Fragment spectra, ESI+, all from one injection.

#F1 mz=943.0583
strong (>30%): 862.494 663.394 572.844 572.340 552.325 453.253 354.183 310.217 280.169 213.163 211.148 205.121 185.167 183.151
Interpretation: Unknown. tR 4.6 min.

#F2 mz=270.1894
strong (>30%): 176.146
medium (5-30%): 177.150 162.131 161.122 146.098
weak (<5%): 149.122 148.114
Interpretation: Candidate ion formulas, none certain: C15H28NOS+ (score 0.69, explains 72%). The first would be C15H27NOS as [M+H]+. Under C15H28NOS+: assigned ions: 176.146 C9H22NS+, 148.114 C7H18NS+. tR 4.8 min.

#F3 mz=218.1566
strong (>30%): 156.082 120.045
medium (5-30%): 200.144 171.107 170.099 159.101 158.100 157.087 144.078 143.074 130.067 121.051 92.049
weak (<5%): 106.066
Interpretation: Losses from the precursor: H2O to 200.144. tR 5.7 min.

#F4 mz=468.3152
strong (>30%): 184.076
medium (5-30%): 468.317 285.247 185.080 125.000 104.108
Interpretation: Candidate ion formulas, none certain: C26H46NO4S+ (score 0.55, explains 65%). The first would be C26H45NO4S as [M+H]+. tR 5.9 min.

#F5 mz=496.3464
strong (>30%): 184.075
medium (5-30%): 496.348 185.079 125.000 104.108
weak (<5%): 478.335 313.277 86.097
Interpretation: Candidate ion formulas, none certain: C28H50NO4S+ (score 0.46, explains 66%). tR 6.5 min.

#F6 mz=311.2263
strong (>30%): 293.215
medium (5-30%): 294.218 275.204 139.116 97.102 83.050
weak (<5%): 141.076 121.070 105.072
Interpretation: Losses from the precursor: H2O to 293.215. Fragments with one fitting formula: 83.050 C5H7O+. tR 6.1 min.

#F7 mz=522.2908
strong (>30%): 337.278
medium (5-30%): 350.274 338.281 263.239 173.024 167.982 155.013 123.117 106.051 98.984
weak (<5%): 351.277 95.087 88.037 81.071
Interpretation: Ion formula probably C24H44NO11+. The call may need more than this one scan. tR 6.2 min.

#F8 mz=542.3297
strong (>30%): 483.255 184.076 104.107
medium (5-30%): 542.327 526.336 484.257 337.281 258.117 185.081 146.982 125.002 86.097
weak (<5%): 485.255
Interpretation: Losses from the precursor: C3H9N to 483.255. Fragments with one fitting formula: 104.107 C5H14NO+. Commonly read as 104.107 (choline), though other structures fit. tR 6.3 min.

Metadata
Sample origin: Homo sapiens
Acquired on: maXis
Study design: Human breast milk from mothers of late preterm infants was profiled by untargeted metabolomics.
Preparation in this study: Milk extracted with ethanol; C18 reversed-phase UPLC on a Bruker maXis Impact, positive mode LC-MS/MS.
Clinical group: healthy
Method: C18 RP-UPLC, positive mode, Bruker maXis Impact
Extract: ethanol
Material: breast milk
Tags: SEED, untargeted metabolomics, human breast milk
Accession: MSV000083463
